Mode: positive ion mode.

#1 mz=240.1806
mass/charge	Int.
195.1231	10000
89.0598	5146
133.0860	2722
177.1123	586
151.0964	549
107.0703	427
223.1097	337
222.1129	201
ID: [M+NH4]+ of C10H22O5, probably 3,6,9,12-Tetraoxatetradecan-1-ol, CCOCCOCCOCCOCCO. (p = 0.73). Elutes at 104 s.
Fragment ions: m/z 195.1231 C8H19O5+; m/z 177.1123 C8H17O4+; m/z 151.0964 C6H15O4+; m/z 107.0703 C4H11O3+; m/z 89.0598 C4H9O2+
Candidates for C10H22O5 [M+NH4]+, with the chance of each: 0.73 3,6,9,12-Tetraoxatetradecan-1-ol, CCOCCOCCOCCOCCO; 0.27 none of these

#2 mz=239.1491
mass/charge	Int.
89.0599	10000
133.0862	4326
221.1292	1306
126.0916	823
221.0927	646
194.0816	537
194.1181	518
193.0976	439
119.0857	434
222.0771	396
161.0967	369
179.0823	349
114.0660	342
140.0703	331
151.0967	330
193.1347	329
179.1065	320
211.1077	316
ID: Formula candidates: C10H23O6+ 0.32. Low-mass fragments fit 133.0862 C6H13O3+, 126.0916 C7H12NO+, 89.0599 C4H9O2+. Commonly read as 133.0862 (polyethylene glycol unit), 89.0599 (polyethylene glycol unit), though other structures fit. Elutes at 102 s.

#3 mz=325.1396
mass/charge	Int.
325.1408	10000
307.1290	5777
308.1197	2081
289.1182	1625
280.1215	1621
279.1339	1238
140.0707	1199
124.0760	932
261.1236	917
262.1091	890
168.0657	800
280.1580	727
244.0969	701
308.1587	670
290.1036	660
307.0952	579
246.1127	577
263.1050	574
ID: C15H21N2O6+; most likely C15H20N2O6 as [M+H]+. No structure assigned. (p = 0.85). Elutes at 115 s.
Fragment ions: m/z 325.1408 precursor; m/z 307.1290 C15H19N2O5+; m/z 290.1036 C15H16NO5+; m/z 289.1182 C15H17N2O4+; m/z 279.1339 C14H19N2O4+; m/z 261.1236 C14H17N2O3+; m/z 246.1127 C14H16NO3+; m/z 244.0969 C14H14NO3+; m/z 168.0657 C8H10NO3+; m/z 140.0707 C7H10NO2+; m/z 124.0760 C7H10NO+

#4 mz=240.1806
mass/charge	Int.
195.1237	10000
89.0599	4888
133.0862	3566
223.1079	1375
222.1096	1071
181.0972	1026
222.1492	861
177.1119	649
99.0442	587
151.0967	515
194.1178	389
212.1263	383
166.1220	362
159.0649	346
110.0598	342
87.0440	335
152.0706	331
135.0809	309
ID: C10H26NO5+; most likely C10H22O5 as [M+NH4]+. No structure assigned. Class: Organooxygen compounds. (p = 0.90). Elutes at 83 s.
Fragment ions: m/z 195.1237 C8H19O5+; m/z 177.1119 C8H17O4+; m/z 151.0967 C6H15O4+; m/z 99.0442 C5H7O2+; m/z 89.0599 C4H9O2+
Candidates for C10H22O5 [M+NH4]+, with the chance of each: 0.43 3,6,9,12-Tetraoxatetradecan-1-ol, CCOCCOCCOCCOCCO; 0.57 none of these

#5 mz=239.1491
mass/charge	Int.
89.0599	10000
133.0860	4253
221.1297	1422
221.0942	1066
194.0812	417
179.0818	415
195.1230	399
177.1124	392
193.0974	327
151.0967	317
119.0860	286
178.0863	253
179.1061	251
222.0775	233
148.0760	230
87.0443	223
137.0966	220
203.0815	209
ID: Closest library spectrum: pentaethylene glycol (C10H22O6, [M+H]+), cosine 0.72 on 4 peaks; too weak to name it. Formula candidates: C10H23O6+ 0.64. The first would be C10H22O6 as [M+H]+. If C10H23O6+: assigned ions: 133.0860 C6H13O3+, 89.0599 C4H9O2+. Elutes at 62 s.

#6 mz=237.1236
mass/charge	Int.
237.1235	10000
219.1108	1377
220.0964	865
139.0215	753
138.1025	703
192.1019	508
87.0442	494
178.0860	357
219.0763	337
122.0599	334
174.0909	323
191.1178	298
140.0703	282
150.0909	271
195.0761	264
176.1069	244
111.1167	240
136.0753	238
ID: Ion formula C12H17N2O3+; adduct and structure open. (p = 0.99). Elutes at 117 s.
Fragment ions: m/z 237.1235 precursor; m/z 220.0964 C12H14NO3+; m/z 195.0761 C9H11N2O3+; m/z 192.1019 C11H14NO2+; m/z 191.1178 C11H15N2O+; m/z 178.0860 C10H12NO2+; m/z 176.1069 C11H14NO+; m/z 174.0909 C11H12NO+; m/z 150.0909 C9H12NO+; m/z 140.0703 C7H10NO2+; m/z 136.0753 C8H10NO+; m/z 122.0599 C7H8NO+; m/z 111.1167 C8H15+; m/z 87.0442 C4H7O2+

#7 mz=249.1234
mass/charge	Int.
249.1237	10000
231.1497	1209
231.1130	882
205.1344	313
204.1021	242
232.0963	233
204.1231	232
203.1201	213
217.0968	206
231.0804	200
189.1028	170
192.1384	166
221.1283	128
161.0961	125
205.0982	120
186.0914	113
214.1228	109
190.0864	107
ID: Best ion formula, uncertain: C13H17N2O3+. (p = 0.60). Elutes at 142 s.
Fragment ions: m/z 249.1237 precursor; m/z 232.0963 C13H14NO3+; m/z 231.1130 C13H15N2O2+; m/z 221.1283 C12H17N2O2+; m/z 217.0968 C12H13N2O2+; m/z 205.1344 C12H17N2O+; m/z 205.0982 C11H13N2O2+; m/z 204.1021 C12H14NO2+; m/z 190.0864 C11H12NO2+; m/z 189.1028 C11H13N2O+; m/z 186.0914 C12H12NO+; m/z 161.0961 C11H13O+

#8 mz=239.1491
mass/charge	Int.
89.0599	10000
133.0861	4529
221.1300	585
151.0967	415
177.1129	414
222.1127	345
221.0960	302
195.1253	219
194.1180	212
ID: [M+H]+ of C10H22O6; probably pentaethylene glycol, OCCOCCOCCOCCOCCO or a near isomer. Class: Organooxygen compounds. (p = 0.83). Elutes at 118 s.
Fragment ions: m/z 177.1129 C8H17O4+; m/z 151.0967 C6H15O4+; m/z 133.0861 C6H13O3+; m/z 89.0599 C4H9O2+
Candidates for C10H22O6 [M+H]+, with the chance of each: 0.48 pentaethylene glycol, OCCOCCOCCOCCOCCO; 0.52 none of these

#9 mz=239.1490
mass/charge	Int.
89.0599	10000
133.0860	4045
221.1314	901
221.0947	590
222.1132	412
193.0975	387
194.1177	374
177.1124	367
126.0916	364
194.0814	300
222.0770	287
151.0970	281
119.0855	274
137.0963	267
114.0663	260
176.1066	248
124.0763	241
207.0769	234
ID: Formula candidates: C10H23O6+ 0.61. The first would be C10H22O6 as [M+H]+. If C10H23O6+: fragments: 133.0860 C6H13O3+, 89.0599 C4H9O2+. Elutes at 107 s.

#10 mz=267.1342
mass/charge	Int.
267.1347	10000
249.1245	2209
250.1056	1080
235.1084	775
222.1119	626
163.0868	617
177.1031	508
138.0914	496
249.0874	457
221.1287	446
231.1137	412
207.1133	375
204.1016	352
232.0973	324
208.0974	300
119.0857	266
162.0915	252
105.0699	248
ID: C13H19N2O4+; most likely C13H18N2O4 as [M+H]+. No structure assigned. (p = 0.71). Elutes at 116 s.
Fragment ions: m/z 267.1347 precursor; m/z 249.1245 C13H17N2O3+; m/z 235.1084 C12H15N2O3+; m/z 232.0973 C13H14NO3+; m/z 231.1137 C13H15N2O2+; m/z 222.1119 C12H16NO3+; m/z 221.1287 C12H17N2O2+; m/z 208.0974 C11H14NO3+; m/z 207.1133 C11H15N2O2+; m/z 204.1016 C12H14NO2+; m/z 177.1031 C10H13N2O+; m/z 163.0868 C9H11N2O+; m/z 162.0915 C10H12NO+; m/z 138.0914 C8H12NO+; m/z 119.0857 C9H11+; m/z 105.0699 C8H9+

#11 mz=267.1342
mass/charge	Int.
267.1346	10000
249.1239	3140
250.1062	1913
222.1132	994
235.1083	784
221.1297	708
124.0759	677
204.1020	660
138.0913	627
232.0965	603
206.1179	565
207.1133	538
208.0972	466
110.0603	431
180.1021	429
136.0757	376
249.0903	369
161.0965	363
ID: C13H19N2O4+; most likely C13H18N2O4 as [M+H]+. No structure assigned. (p = 0.73). Elutes at 146 s.
Fragment ions: m/z 267.1346 precursor; m/z 249.1239 C13H17N2O3+; m/z 235.1083 C12H15N2O3+; m/z 232.0965 C13H14NO3+; m/z 222.1132 C12H16NO3+; m/z 221.1297 C12H17N2O2+; m/z 208.0972 C11H14NO3+; m/z 207.1133 C11H15N2O2+; m/z 206.1179 C12H16NO2+; m/z 204.1020 C12H14NO2+; m/z 180.1021 C10H14NO2+; m/z 161.0965 C11H13O+; m/z 138.0913 C8H12NO+; m/z 136.0757 C8H10NO+; m/z 124.0759 C7H10NO+; m/z 110.0603 C6H8NO+

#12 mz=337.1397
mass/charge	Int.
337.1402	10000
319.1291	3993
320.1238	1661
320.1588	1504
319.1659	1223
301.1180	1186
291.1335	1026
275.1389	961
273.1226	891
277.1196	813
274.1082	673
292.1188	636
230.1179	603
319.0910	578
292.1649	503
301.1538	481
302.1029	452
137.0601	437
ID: C16H21N2O6+; most likely C16H20N2O6 as [M+H]+. No structure assigned. (p = 0.73). Elutes at 138 s.
Fragment ions: m/z 337.1402 precursor; m/z 319.1291 C16H19N2O5+; m/z 302.1029 C16H16NO5+; m/z 301.1180 C16H17N2O4+; m/z 292.1188 C15H18NO5+; m/z 291.1335 C15H19N2O4+; m/z 277.1196 C14H17N2O4+; m/z 275.1389 C15H19N2O3+; m/z 274.1082 C15H16NO4+; m/z 230.1179 C14H16NO2+; m/z 137.0601 C8H9O2+

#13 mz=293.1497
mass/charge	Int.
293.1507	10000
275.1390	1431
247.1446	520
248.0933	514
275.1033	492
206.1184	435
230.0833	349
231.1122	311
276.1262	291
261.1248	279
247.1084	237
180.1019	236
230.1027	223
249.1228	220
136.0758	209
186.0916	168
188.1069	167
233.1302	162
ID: C15H21N2O4+; most likely C15H20N2O4 as [M+H]+. No structure assigned. (p = 0.81). Elutes at 132 s.
Fragment ions: m/z 293.1507 precursor; m/z 275.1390 C15H19N2O3+; m/z 249.1228 C13H17N2O3+; m/z 247.1446 C14H19N2O2+; m/z 247.1084 C13H15N2O3+; m/z 231.1122 C13H15N2O2+; m/z 206.1184 C12H16NO2+; m/z 188.1069 C12H14NO+; m/z 186.0916 C12H12NO+; m/z 180.1019 C10H14NO2+; m/z 136.0758 C8H10NO+
Candidates for C15H20N2O4 [M+H]+, with the chance of each: 0.47 Epiderstatin, CC1CC(C)C(O)=NC1=CC(=O)CC1CC(=O)N=C(O)C1; 0.06 CC1CC(C)C(O)=C(C(=N)CC2CC(=O)NC(=O)C2)C1=O; 0.04 CC12C(=O)N3CCCN4C(=O)C1(C)C1(C)C4(O)OC3C21C; 0.04 CC1(C)CC(=O)C(C(=N)CC2CC(=O)NC(=O)C2)C(=O)C1; 0.03 Cc1ccc(C2=[N+]([O-])C3(CCCCC3=O)N(O)C2(C)C)o1; 0.36 none of these

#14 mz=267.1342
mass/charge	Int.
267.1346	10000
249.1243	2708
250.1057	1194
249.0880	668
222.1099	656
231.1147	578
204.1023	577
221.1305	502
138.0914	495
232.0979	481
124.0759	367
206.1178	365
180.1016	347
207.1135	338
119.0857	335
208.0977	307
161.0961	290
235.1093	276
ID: C13H19N2O4+; most likely C13H18N2O4 as [M+H]+. No structure assigned. (p = 0.72). Elutes at 133 s.
Fragment ions: m/z 267.1346 precursor; m/z 249.1243 C13H17N2O3+; m/z 232.0979 C13H14NO3+; m/z 208.0977 C11H14NO3+; m/z 207.1135 C11H15N2O2+; m/z 206.1178 C12H16NO2+; m/z 204.1023 C12H14NO2+; m/z 180.1016 C10H14NO2+; m/z 161.0961 C11H13O+; m/z 138.0914 C8H12NO+; m/z 124.0759 C7H10NO+; m/z 119.0857 C9H11+

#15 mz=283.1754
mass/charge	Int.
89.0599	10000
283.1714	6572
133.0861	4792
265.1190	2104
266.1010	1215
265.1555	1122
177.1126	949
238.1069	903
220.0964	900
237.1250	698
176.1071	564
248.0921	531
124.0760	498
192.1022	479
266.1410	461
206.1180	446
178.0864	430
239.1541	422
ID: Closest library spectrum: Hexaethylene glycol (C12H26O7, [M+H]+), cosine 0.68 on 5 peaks; too weak to name it. Formula candidates: C12H27O7+ 0.22. Low-mass fragments fit 133.0861 C6H13O3+, 89.0599 C4H9O2+. Commonly read as 133.0861 (polyethylene glycol unit), 89.0599 (polyethylene glycol unit), though other structures fit. Elutes at 145 s.

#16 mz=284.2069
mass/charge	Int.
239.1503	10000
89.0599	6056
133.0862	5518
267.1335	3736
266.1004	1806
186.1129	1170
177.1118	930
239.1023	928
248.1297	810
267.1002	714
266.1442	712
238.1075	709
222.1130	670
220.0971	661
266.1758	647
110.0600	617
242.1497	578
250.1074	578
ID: C12H30NO6+; most likely C12H26O6 as [M+NH4]+. No structure assigned. Elutes at 114 s.

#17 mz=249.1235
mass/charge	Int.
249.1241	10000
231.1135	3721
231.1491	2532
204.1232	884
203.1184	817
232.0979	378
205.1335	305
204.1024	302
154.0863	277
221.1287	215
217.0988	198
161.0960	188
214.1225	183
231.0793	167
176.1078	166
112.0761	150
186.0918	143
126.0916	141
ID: Best ion formula, uncertain: C13H17N2O3+. (p = 0.60). Elutes at 130 s.
Fragment ions: m/z 249.1241 precursor; m/z 232.0979 C13H14NO3+; m/z 231.1135 C13H15N2O2+; m/z 221.1287 C12H17N2O2+; m/z 205.1335 C12H17N2O+; m/z 204.1024 C12H14NO2+; m/z 203.1184 C12H15N2O+; m/z 176.1078 C11H14NO+; m/z 161.0960 C11H13O+; m/z 154.0863 C8H12NO2+; m/z 112.0761 C6H10NO+

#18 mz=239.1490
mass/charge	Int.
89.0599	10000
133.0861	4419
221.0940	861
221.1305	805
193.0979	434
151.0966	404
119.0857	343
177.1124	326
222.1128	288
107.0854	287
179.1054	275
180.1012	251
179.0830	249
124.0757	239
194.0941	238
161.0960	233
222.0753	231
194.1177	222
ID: Formula candidates: C10H23O6+ 0.65. The first would be C10H22O6 as [M+H]+. If C10H23O6+: assigned ions: 151.0966 C6H15O4+, 133.0861 C6H13O3+, 89.0599 C4H9O2+. Elutes at 56 s.

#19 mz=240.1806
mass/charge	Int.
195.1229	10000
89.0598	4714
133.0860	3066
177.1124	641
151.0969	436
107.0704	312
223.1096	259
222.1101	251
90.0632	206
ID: [M+NH4]+ of C10H22O5, probably 3,6,9,12-Tetraoxatetradecan-1-ol, CCOCCOCCOCCOCCO. Class: Organooxygen compounds. (p = 0.72). Elutes at 109 s.
Fragment ions: m/z 195.1229 C8H19O5+; m/z 177.1124 C8H17O4+; m/z 151.0969 C6H15O4+; m/z 89.0598 C4H9O2+
Candidates for C10H22O5 [M+NH4]+, with the chance of each: 0.72 3,6,9,12-Tetraoxatetradecan-1-ol, CCOCCOCCOCCOCCO; 0.28 none of these

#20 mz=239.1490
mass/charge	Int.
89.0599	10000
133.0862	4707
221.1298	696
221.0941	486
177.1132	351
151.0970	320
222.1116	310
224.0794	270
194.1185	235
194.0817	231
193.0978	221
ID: [M+H]+ of C10H22O6; probably pentaethylene glycol, OCCOCCOCCOCCOCCO or a near isomer. (p = 0.82). Elutes at 113 s.
Fragment ions: m/z 133.0862 C6H13O3+; m/z 89.0599 C4H9O2+
Candidates for C10H22O6 [M+H]+, with the chance of each: 0.47 pentaethylene glycol, OCCOCCOCCOCCOCCO; 0.53 none of these

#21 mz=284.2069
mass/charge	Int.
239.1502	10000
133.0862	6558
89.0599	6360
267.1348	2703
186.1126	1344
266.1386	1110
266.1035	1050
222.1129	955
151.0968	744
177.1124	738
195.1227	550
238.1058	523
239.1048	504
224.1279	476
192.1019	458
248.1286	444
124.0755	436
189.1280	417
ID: C12H30NO6+; most likely C12H26O6 as [M+NH4]+. No structure assigned. Class: Organooxygen compounds. (p = 0.89). Elutes at 119 s.
Fragment ions: m/z 239.1502 C10H23O6+; m/z 195.1227 C8H19O5+; m/z 186.1126 C9H16NO3+; m/z 151.0968 C6H15O4+; m/z 133.0862 C6H13O3+; m/z 89.0599 C4H9O2+
Candidates for C12H26O6 [M+NH4]+, with the chance of each: 0.41 3,6,9,12,15-Pentaoxaheptadecan-1-ol, CCOCCOCCOCCOCCOCCO; 0.59 none of these

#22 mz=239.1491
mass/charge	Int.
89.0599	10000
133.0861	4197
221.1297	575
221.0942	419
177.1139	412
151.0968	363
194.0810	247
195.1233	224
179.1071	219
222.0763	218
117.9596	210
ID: [M+H]+ of C10H22O6; probably pentaethylene glycol, OCCOCCOCCOCCOCCO or a near isomer. Class: Organooxygen compounds. (p = 0.82). Elutes at 46 s.
Fragment ions: m/z 133.0861 C6H13O3+; m/z 89.0599 C4H9O2+
Candidates for C10H22O6 [M+H]+, with the chance of each: 0.41 pentaethylene glycol, OCCOCCOCCOCCOCCO; 0.59 none of these

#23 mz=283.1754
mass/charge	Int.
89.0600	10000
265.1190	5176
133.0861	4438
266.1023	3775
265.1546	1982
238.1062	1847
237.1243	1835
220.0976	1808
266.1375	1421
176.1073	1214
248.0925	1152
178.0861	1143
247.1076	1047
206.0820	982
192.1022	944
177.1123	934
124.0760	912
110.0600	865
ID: Low-mass fragments fit 133.0861 C6H13O3+, 124.0760 C7H10NO+, 110.0600 C6H8NO+, 89.0600 C4H9O2+. Commonly read as 133.0861 (polyethylene glycol unit), 89.0600 (polyethylene glycol unit), though other structures fit. Elutes at 138 s.

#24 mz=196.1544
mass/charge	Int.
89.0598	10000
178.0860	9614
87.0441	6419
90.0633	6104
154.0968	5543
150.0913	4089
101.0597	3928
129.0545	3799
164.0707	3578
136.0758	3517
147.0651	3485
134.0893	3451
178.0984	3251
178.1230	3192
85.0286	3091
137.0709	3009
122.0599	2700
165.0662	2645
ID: Best ion formula, uncertain: C8H22NO4+. Elutes at 63 s.

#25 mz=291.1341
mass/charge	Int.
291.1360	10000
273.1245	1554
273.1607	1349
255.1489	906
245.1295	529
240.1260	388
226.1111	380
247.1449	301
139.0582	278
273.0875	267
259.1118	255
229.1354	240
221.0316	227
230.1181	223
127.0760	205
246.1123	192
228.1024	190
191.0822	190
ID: Best ion formula, uncertain: C15H19N2O4+. (p = 0.65). Elutes at 141 s.
Fragment ions: m/z 291.1360 precursor; m/z 273.1245 C15H17N2O3+; m/z 247.1449 C14H19N2O2+; m/z 246.1123 C14H16NO3+; m/z 245.1295 C14H17N2O2+; m/z 230.1181 C14H16NO2+; m/z 228.1024 C14H14NO2+; m/z 226.1111 C14H14N2O+•; m/z 191.0822 C10H11N2O2+; m/z 127.0760 C7H11O2+

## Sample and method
Source given for the study: Ocean Environmental Samples
MS platform: Q Exactive
Study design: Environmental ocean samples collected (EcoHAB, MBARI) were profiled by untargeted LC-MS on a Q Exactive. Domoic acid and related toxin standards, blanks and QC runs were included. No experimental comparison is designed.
Method: Q Exactive
Project: 220420 EcoHABMBARI0421 EnvMetabOrbi
MassIVE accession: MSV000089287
